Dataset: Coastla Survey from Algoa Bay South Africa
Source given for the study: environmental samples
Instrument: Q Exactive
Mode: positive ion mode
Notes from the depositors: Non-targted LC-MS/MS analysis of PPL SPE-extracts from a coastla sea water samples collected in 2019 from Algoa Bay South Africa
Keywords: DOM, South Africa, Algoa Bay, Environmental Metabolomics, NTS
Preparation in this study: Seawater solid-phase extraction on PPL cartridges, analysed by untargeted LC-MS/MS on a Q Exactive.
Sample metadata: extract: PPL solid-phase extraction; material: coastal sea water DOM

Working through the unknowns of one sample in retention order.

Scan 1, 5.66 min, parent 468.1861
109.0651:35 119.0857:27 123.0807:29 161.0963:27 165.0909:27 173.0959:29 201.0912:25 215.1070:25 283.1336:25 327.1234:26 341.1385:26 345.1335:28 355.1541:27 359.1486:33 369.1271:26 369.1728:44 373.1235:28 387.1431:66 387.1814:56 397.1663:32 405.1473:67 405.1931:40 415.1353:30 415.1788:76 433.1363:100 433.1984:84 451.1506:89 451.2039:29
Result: Low-mass fragments fit 119.0857 C9H11+, 109.0651 C7H9O+. No confident formula. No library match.

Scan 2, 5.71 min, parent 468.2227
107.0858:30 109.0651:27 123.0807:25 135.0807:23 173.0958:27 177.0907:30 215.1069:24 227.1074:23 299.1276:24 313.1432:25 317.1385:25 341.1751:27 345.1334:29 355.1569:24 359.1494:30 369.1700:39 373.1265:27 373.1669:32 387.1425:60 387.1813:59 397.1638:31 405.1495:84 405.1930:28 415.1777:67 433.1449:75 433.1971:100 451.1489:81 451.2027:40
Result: Likely formula C23H30O9 ([M+NH4]+, ion C23H34NO9+).

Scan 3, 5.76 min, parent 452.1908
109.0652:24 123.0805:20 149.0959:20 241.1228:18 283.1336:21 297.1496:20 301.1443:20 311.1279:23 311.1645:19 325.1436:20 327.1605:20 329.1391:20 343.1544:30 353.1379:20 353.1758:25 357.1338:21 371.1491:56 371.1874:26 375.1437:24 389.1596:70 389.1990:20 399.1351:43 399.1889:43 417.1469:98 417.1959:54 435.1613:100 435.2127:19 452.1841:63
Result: Low-mass fragments fit 109.0652 C7H9O+. No confident formula. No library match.

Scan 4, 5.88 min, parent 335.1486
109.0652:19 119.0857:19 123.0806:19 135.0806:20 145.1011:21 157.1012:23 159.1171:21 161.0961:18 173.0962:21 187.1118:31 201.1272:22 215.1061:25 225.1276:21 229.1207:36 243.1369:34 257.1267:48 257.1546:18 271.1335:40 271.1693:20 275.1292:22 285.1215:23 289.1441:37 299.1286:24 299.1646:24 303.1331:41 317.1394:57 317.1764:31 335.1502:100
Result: Likely formula C18H22O6 ([M+H]+, ion C18H23O6+). Estimated probability 0.71.
Peak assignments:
- m/z 109.0652 C7H9O+
- m/z 119.0857 C9H11+
- m/z 187.1118 C13H15O+
- m/z 201.1272 C14H17O+
- m/z 215.1061 C14H15O2+
- m/z 225.1276 C16H17O+
- m/z 257.1546 C17H21O2+ loss of CH2O4
- m/z 271.1335 C17H19O3+ loss of CH2O2 + H2O
- m/z 289.1441 C17H21O4+ loss of CH2O2
- m/z 299.1286 C18H19O4+ loss of 2 H2O
- m/z 317.1394 C18H21O5+ loss of H2O
- m/z 335.1502 C18H23O6+ precursor

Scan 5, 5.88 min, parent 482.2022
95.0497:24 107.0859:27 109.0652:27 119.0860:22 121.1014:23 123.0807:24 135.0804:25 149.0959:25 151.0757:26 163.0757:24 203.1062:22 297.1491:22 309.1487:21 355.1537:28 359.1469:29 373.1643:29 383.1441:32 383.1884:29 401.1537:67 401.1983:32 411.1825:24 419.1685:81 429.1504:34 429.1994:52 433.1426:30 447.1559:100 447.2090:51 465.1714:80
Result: The ion is C23H32NO10+. Estimated probability 0.91.
Peak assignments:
- m/z 95.0497 C6H7O+
- m/z 107.0859 C8H11+
- m/z 109.0652 C7H9O+
- m/z 119.0860 C9H11+
- m/z 151.0757 C9H11O2+
- m/z 163.0757 C10H11O2+
- m/z 203.1062 C13H15O2+
- m/z 297.1491 C19H21O3+
- m/z 309.1487 C20H21O3+
- m/z 355.1537 C21H23O5+
- m/z 373.1643 C21H25O6+
- m/z 429.1994 C20H31NO9+•

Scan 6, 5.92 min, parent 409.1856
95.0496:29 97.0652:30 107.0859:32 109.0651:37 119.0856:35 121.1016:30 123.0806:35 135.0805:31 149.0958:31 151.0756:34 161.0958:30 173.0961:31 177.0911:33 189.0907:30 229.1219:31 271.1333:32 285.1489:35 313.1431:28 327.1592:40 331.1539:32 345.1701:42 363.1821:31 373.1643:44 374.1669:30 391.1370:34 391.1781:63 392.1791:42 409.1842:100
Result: Likely formula C21H28O8 ([M+H]+, ion C21H29O8+). Estimated probability 0.95.
Peak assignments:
- m/z 95.0496 C6H7O+
- m/z 97.0652 C6H9O+
- m/z 107.0859 C8H11+
- m/z 109.0651 C7H9O+
- m/z 119.0856 C9H11+
- m/z 151.0756 C9H11O2+
- m/z 177.0911 C11H13O2+
- m/z 189.0907 C12H13O2+
- m/z 229.1219 C15H17O2+
- m/z 271.1333 C17H19O3+
- m/z 285.1489 C18H21O3+
- m/z 313.1431 C19H21O4+ loss of C2H8O4
- m/z 327.1592 C20H23O4+ loss of CH6O4
- m/z 331.1539 C19H23O5+ loss of C2H6O3
- m/z 345.1701 C20H25O5+ loss of CH2O2 + H2O
- m/z 373.1643 C21H25O6+ loss of 2 H2O
- m/z 409.1842 C21H29O8+ precursor

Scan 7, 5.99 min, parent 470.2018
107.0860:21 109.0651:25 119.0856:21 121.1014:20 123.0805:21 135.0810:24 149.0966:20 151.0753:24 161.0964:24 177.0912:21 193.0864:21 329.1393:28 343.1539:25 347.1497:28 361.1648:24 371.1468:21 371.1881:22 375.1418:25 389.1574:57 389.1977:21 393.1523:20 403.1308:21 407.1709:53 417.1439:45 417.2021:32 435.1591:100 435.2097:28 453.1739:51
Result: Likely formula C22H28O10 ([M+NH4]+, ion C22H32NO10+). Estimated probability 0.92.
Peak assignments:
- m/z 107.0860 C8H11+
- m/z 109.0651 C7H9O+
- m/z 119.0856 C9H11+
- m/z 151.0753 C9H11O2+
- m/z 177.0912 C11H13O2+
- m/z 193.0864 C11H13O3+
- m/z 329.1393 C19H21O5+
- m/z 343.1539 C20H23O5+
- m/z 347.1497 C19H23O6+
- m/z 361.1648 C20H25O6+
- m/z 407.1709 C21H27O8+ loss of CH5NO2

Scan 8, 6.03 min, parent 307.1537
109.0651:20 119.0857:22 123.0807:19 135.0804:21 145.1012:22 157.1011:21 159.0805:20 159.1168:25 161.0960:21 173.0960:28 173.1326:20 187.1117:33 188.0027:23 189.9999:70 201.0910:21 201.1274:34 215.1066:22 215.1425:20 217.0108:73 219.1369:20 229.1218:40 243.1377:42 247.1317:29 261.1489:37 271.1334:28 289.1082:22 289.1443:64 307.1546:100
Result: Likely formula C17H22O5 ([M+H]+, ion C17H23O5+). Estimated probability 0.77.
Peak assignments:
- m/z 109.0651 C7H9O+
- m/z 119.0857 C9H11+
- m/z 159.0805 C11H11O+
- m/z 173.1326 C13H17+
- m/z 187.1117 C13H15O+
- m/z 201.0910 C13H13O2+
- m/z 201.1274 C14H17O+
- m/z 215.1066 C14H15O2+ loss of C3H8O3
- m/z 215.1425 C15H19O+ loss of C2H4O4
- m/z 229.1218 C15H17O2+ loss of C2H6O3
- m/z 243.1377 C16H19O2+ loss of CH2O2 + H2O
- m/z 261.1489 C16H21O3+ loss of CH2O2
- m/z 271.1334 C17H19O3+ loss of 2 H2O
- m/z 289.1443 C17H21O4+ loss of H2O
- m/z 307.1546 C17H23O5+ precursor
Chance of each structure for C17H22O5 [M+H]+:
- Tenulin, CC1CC2OC(=O)C3(C)C2C(OC3(C)O)C2(C)C(=O)C=CC12: 0.23
- not listed: 0.77

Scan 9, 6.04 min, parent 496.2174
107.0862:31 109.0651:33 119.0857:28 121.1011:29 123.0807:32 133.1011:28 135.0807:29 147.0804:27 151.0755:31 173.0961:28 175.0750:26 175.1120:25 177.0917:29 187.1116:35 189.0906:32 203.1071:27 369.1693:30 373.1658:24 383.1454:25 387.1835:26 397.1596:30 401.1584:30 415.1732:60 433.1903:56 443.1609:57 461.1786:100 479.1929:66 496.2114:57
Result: Low-mass fragments fit 151.0755 C9H11O2+, 119.0857 C9H11+, 109.0651 C7H9O+. No confident formula. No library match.

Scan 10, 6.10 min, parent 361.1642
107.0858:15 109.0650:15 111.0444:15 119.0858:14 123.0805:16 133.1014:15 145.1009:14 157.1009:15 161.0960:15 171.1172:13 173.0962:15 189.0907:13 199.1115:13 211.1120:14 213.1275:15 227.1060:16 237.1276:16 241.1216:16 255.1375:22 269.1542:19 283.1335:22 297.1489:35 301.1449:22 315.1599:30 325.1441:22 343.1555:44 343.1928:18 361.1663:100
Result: The ion is C20H25O6+. Estimated probability 1.00.
Peak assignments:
- m/z 107.0858 C8H11+
- m/z 109.0650 C7H9O+
- m/z 111.0444 C6H7O2+
- m/z 119.0858 C9H11+
- m/z 171.1172 C13H15+
- m/z 189.0907 C12H13O2+
- m/z 199.1115 C14H15O+
- m/z 211.1120 C15H15O+
- m/z 213.1275 C15H17O+
- m/z 227.1060 C15H15O2+
- m/z 237.1276 C17H17O+
- m/z 241.1216 C16H17O2+
- m/z 255.1375 C17H19O2+
- m/z 269.1542 C18H21O2+ loss of C2H4O4
- m/z 283.1335 C18H19O3+ loss of C2H6O3
- m/z 297.1489 C19H21O3+ loss of CH2O2 + H2O
- m/z 315.1599 C19H23O4+ loss of CH2O2
- m/z 325.1441 C20H21O4+ loss of 2 H2O
- m/z 361.1663 C20H25O6+ precursor

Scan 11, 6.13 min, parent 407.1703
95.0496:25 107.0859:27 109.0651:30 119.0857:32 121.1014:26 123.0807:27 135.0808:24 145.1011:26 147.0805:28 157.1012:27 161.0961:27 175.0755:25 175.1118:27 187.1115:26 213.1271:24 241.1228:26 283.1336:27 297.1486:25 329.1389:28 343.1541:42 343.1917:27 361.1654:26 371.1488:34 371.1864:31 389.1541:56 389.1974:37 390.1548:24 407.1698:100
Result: Likely formula C21H26O8 ([M+H]+, ion C21H27O8+). A better scan would help confirm this. Estimated probability 0.78.
Peak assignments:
- m/z 95.0496 C6H7O+
- m/z 107.0859 C8H11+
- m/z 109.0651 C7H9O+
- m/z 119.0857 C9H11+
- m/z 147.0805 C10H11O+
- m/z 175.0755 C11H11O2+
- m/z 175.1118 C12H15O+
- m/z 187.1115 C13H15O+
- m/z 213.1271 C15H17O+
- m/z 241.1228 C16H17O2+
- m/z 283.1336 C18H19O3+
- m/z 297.1486 C19H21O3+
- m/z 329.1389 C19H21O5+ loss of C2H6O3
- m/z 343.1541 C20H23O5+ loss of CH2O2 + H2O
- m/z 361.1654 C20H25O6+ loss of CH2O2
- m/z 371.1488 C21H23O6+ loss of 2 H2O
- m/z 407.1698 C21H27O8+ precursor

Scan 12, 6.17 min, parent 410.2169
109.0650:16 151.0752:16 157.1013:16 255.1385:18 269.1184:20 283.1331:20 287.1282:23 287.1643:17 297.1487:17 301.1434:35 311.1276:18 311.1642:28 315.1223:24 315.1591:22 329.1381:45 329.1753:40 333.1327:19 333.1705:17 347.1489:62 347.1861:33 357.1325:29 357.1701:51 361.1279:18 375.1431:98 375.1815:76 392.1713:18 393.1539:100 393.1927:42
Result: Likely formula C21H28O7 ([M+NH4]+, ion C21H32NO7+). Estimated probability 0.97.
Peak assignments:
- m/z 109.0650 C7H9O+
- m/z 151.0752 C9H11O2+
- m/z 283.1331 C18H19O3+
- m/z 287.1643 C18H23O3+
- m/z 297.1487 C19H21O3+
- m/z 301.1434 C18H21O4+
- m/z 311.1276 C19H19O4+ loss of C2H13NO3
- m/z 311.1642 C20H23O3+ loss of CH9NO4
- m/z 315.1223 C18H19O5+ loss of C3H13NO2
- m/z 315.1591 C19H23O4+ loss of C2H9NO3
- m/z 329.1381 C19H21O5+ loss of C2H11NO2
- m/z 329.1753 C20H25O4+ loss of CH7NO3
- m/z 333.1327 C18H21O6+ loss of C3H11NO
- m/z 333.1705 C19H25O5+ loss of C2H7NO2
- m/z 347.1489 C19H23O6+ loss of C2H9NO
- m/z 347.1861 C20H27O5+ loss of CH5NO2
- m/z 357.1701 C21H25O5+ loss of 2 H2O + NH3
- m/z 375.1815 C21H27O6+ loss of H2O + NH3

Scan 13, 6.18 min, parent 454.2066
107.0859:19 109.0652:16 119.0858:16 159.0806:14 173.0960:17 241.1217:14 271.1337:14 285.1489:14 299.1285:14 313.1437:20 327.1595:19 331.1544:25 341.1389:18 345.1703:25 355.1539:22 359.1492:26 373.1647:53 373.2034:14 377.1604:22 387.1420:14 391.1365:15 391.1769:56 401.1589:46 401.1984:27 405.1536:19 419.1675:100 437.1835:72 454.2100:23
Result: Likely formula C22H28O9 ([M+NH4]+, ion C22H32NO9+). Estimated probability 0.96.
Peak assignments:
- m/z 107.0859 C8H11+
- m/z 109.0652 C7H9O+
- m/z 119.0858 C9H11+
- m/z 159.0806 C11H11O+
- m/z 241.1217 C16H17O2+
- m/z 271.1337 C17H19O3+
- m/z 285.1489 C18H21O3+
- m/z 313.1437 C19H21O4+
- m/z 327.1595 C20H23O4+
- m/z 331.1544 C19H23O5+
- m/z 341.1389 C20H21O5+
- m/z 345.1703 C20H25O5+
- m/z 355.1539 C21H23O5+ loss of CH9NO4
- m/z 359.1492 C20H23O6+ loss of C2H9NO3
- m/z 373.1647 C21H25O6+ loss of CH7NO3
- m/z 377.1604 C20H25O7+ loss of C2H7NO2
- m/z 401.1589 C22H25O7+ loss of 2 H2O + NH3
- m/z 405.1536 C21H25O8+ loss of CH7NO
- m/z 454.2100 C22H32NO9+ precursor

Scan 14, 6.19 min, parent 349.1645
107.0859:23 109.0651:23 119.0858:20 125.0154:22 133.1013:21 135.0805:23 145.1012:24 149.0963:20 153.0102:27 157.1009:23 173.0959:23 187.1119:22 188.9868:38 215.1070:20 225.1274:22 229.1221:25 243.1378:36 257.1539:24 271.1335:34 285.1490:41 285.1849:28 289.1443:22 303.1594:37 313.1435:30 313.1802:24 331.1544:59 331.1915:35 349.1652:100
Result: Likely formula C19H24O6 ([M+H]+, ion C19H25O6+). Estimated probability 0.86.
Peak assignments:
- m/z 107.0859 C8H11+
- m/z 109.0651 C7H9O+
- m/z 119.0858 C9H11+
- m/z 187.1119 C13H15O+
- m/z 215.1070 C14H15O2+
- m/z 225.1274 C16H17O+
- m/z 229.1221 C15H17O2+
- m/z 243.1378 C16H19O2+
- m/z 257.1539 C17H21O2+ loss of C2H4O4
- m/z 271.1335 C17H19O3+ loss of C2H6O3
- m/z 285.1490 C18H21O3+ loss of CH2O2 + H2O
- m/z 289.1443 C17H21O4+ loss of C2H4O2
- m/z 303.1594 C18H23O4+ loss of CH2O2
- m/z 313.1435 C19H21O4+ loss of 2 H2O
- m/z 331.1544 C19H23O5+ loss of H2O
- m/z 349.1652 C19H25O6+ precursor

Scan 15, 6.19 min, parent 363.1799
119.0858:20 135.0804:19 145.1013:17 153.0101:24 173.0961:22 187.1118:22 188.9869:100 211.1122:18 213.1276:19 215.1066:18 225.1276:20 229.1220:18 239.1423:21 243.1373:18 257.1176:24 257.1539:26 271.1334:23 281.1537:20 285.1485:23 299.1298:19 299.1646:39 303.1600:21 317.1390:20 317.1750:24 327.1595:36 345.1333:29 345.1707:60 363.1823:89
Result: Likely formula C20H26O6 ([M+H]+, ion C20H27O6+). Estimated probability 0.91.
Peak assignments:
- m/z 119.0858 C9H11+
- m/z 187.1118 C13H15O+
- m/z 211.1122 C15H15O+
- m/z 213.1276 C15H17O+
- m/z 215.1066 C14H15O2+
- m/z 225.1276 C16H17O+
- m/z 229.1220 C15H17O2+
- m/z 239.1423 C17H19O+
- m/z 243.1373 C16H19O2+
- m/z 257.1176 C16H17O3+
- m/z 257.1539 C17H21O2+
- m/z 271.1334 C17H19O3+ loss of C3H8O3
- m/z 281.1537 C19H21O2+ loss of CH6O4
- m/z 285.1485 C18H21O3+ loss of C2H6O3
- m/z 299.1646 C19H23O3+ loss of CH2O2 + H2O
- m/z 303.1600 C18H23O4+ loss of C2H4O2
- m/z 317.1390 C18H21O5+ loss of C2H6O
- m/z 317.1750 C19H25O4+ loss of CH2O2
- m/z 327.1595 C20H23O4+ loss of 2 H2O
- m/z 345.1707 C20H25O5+ loss of H2O
- m/z 363.1823 C20H27O6+ precursor
Chance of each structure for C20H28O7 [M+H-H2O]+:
- Chaparrin, CC1=CC(O)C(O)C2(C)C1CC1OC(=O)CC3C(C)C(O)C4(O)OCC13C42: 0.15
- not listed: 0.85

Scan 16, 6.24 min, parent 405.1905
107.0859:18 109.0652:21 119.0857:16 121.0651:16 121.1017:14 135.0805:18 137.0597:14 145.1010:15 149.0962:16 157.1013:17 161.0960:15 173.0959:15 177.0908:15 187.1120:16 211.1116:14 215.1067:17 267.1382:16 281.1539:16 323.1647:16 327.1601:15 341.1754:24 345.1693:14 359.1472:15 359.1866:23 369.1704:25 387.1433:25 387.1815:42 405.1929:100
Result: Likely formula C22H28O7 ([M+H]+, ion C22H29O7+). Estimated probability 0.83.
Peak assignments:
- m/z 107.0859 C8H11+
- m/z 109.0652 C7H9O+
- m/z 119.0857 C9H11+
- m/z 121.0651 C8H9O+
- m/z 137.0597 C8H9O2+
- m/z 177.0908 C11H13O2+
- m/z 187.1120 C13H15O+
- m/z 211.1116 C15H15O+
- m/z 215.1067 C14H15O2+
- m/z 267.1382 C18H19O2+
- m/z 281.1539 C19H21O2+
- m/z 323.1647 C21H23O3+ loss of CH6O4
- m/z 327.1601 C20H23O4+ loss of C2H6O3
- m/z 341.1754 C21H25O4+ loss of CH2O2 + H2O
- m/z 345.1693 C20H25O5+ loss of C2H4O2
- m/z 359.1866 C21H27O5+ loss of CH2O2
- m/z 369.1704 C22H25O5+ loss of 2 H2O
- m/z 387.1815 C22H27O6+ loss of H2O
- m/z 405.1929 C22H29O7+ precursor

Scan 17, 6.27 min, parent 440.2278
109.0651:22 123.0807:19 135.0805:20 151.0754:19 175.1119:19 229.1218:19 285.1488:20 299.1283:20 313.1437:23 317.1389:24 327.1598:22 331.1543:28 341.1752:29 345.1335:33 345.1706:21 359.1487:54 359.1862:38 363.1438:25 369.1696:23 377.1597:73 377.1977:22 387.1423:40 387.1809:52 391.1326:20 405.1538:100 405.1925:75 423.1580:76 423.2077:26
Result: Likely formula C22H30O8 ([M+NH4]+, ion C22H34NO8+). Estimated probability 0.91.
Peak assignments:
- m/z 109.0651 C7H9O+
- m/z 151.0754 C9H11O2+
- m/z 175.1119 C12H15O+
- m/z 229.1218 C15H17O2+
- m/z 313.1437 C19H21O4+
- m/z 327.1598 C20H23O4+
- m/z 331.1543 C19H23O5+
- m/z 341.1752 C21H25O4+ loss of CH9NO4
- m/z 345.1335 C19H21O6+ loss of C3H13NO2
- m/z 345.1706 C20H25O5+ loss of C2H9NO3
- m/z 359.1487 C20H23O6+ loss of C2H11NO2
- m/z 359.1862 C21H27O5+ loss of CH7NO3
- m/z 363.1438 C19H23O7+ loss of C3H11NO
- m/z 369.1696 C22H25O5+ loss of H9NO3
- m/z 377.1597 C20H25O7+ loss of C2H9NO
- m/z 387.1809 C22H27O6+ loss of 2 H2O + NH3

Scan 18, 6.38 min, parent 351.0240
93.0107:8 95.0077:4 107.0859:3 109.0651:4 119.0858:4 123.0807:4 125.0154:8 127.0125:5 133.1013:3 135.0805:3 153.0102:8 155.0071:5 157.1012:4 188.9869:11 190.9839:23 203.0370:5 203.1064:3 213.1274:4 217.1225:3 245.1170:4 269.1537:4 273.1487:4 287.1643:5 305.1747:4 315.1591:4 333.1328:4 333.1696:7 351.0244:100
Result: Ion formula probably C14H16Cl3N2O2+. What was isolated is the M+2 isotope of that ion.

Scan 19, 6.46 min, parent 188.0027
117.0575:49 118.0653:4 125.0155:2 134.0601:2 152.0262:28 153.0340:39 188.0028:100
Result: The ion is C8H8Cl2N+. May be an in-source fragment. Estimated probability 0.99.
Peak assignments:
- m/z 118.0653 C8H8N+ loss of Cl2
- m/z 125.0155 C7H6Cl+ loss of CH2ClN
- m/z 152.0262 C8H7ClN+ loss of HCl
- m/z 153.0340 C8H8ClN+•
- m/z 188.0028 C8H8Cl2N+ precursor
